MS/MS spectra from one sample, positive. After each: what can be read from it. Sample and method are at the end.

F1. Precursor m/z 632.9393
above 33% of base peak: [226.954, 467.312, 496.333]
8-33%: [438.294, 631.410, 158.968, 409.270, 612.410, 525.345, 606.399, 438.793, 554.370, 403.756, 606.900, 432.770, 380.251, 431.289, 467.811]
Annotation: Likely inorganic or metal-containing ion. A better scan would help confirm this. Confidence 0.65. tR 718 s.

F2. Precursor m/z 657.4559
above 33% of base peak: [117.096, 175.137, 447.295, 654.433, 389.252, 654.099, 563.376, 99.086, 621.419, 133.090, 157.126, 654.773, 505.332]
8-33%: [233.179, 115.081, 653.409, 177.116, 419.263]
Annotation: Best ion formula, uncertain: C34H66NaO10+. The call may need more than this one scan. Much of the strong signal is not assigned to this ion. tR 575 s.

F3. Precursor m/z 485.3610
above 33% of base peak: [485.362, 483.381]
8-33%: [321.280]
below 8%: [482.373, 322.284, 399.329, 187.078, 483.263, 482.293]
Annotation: Ion formula C29H50NaO4+; adduct and structure open. Another ion of the same compound would help confirm this. tR 488 s.

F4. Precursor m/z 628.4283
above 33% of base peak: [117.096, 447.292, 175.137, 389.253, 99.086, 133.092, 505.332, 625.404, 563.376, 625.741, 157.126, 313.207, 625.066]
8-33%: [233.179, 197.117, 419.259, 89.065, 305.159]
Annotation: Likely siloxane background ion. A better scan would help confirm this. Confidence 0.93. tR 539 s.

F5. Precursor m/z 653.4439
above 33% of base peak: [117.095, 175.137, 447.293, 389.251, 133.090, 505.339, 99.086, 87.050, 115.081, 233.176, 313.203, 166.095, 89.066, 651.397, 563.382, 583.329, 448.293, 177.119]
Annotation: Unassigned. tR 528 s.

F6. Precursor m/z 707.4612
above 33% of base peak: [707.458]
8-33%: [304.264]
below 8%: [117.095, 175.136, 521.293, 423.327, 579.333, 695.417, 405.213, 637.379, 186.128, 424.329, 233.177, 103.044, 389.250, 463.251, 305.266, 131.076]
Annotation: Best ion formula, uncertain: C34H68NaO13+. A better scan would help confirm this. tR 492 s.

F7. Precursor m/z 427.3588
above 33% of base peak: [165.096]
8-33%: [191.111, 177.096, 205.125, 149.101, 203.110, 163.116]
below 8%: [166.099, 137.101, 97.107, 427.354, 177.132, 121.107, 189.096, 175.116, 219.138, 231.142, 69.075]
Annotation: Ion formula C29H47O2+; adduct and structure open. A better scan would help confirm this. Much of the strong signal is not assigned to this ion. tR 499 s.

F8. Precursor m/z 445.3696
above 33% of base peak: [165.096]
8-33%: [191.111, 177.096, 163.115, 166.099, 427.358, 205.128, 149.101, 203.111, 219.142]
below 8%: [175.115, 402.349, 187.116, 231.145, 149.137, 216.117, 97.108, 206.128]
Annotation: Ion formula C29H49O3+; adduct and structure open. A better scan would help confirm this. Much of the strong signal is not assigned to this ion. tR 499 s.

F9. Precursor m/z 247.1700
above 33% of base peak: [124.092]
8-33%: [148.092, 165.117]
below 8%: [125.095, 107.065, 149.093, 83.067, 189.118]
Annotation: Best ion formula, uncertain: C12H19N6+. A better scan would help confirm this. Much of the strong signal is not assigned to this ion. tR 733 s.

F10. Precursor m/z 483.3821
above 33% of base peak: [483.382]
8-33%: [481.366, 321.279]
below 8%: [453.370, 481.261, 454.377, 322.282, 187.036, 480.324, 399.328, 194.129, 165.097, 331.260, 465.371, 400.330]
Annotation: Best ion formula, uncertain: C30H52NaO3+. A better scan would help confirm this. tR 491 s.

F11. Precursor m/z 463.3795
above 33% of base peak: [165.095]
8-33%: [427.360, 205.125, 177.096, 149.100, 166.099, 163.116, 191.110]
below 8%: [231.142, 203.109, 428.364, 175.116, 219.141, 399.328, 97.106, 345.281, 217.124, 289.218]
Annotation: Best ion formula, uncertain: C29H51O4+. Another ion of the same compound would help confirm this. Much of the strong signal is not assigned to this ion. tR 500 s.

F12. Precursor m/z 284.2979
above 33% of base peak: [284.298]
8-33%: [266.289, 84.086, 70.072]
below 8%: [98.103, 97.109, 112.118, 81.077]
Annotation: Ion formula C18H38NO+; adduct and structure open. A better scan would help confirm this. tR 561 s.

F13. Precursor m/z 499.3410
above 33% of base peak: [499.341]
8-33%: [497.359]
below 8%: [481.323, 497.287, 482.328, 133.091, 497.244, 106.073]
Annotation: Best ion formula, uncertain: C29H48NaO5+. A better scan would help confirm this. tR 488 s.

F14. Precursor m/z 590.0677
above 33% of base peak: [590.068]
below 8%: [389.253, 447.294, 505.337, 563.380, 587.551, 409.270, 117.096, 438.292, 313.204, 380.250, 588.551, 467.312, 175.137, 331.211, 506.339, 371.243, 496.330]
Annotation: Likely inorganic or metal-containing ion. A better scan would help confirm this. Confidence 0.78. tR 608 s.

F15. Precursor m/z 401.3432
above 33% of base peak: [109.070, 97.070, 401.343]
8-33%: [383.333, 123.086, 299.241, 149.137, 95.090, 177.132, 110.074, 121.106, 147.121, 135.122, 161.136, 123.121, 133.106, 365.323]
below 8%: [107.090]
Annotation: C27H45O2+; most likely C27H44O2 as [M+H]+. No structure assigned. Much of the strong signal is not assigned to this ion. tR 492 s.

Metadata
Species: Mus musculus
MS platform: impact
Extract: 50% methanol
Health: healthy
Infection phase: post
Time: day 49 post-infection
Method: LC-MS C18 positive ESI, maXis Impact
Material: feces
Latitude and longitude as deposited: 32.84 N, 117.26 W
Treatment: uninfected control
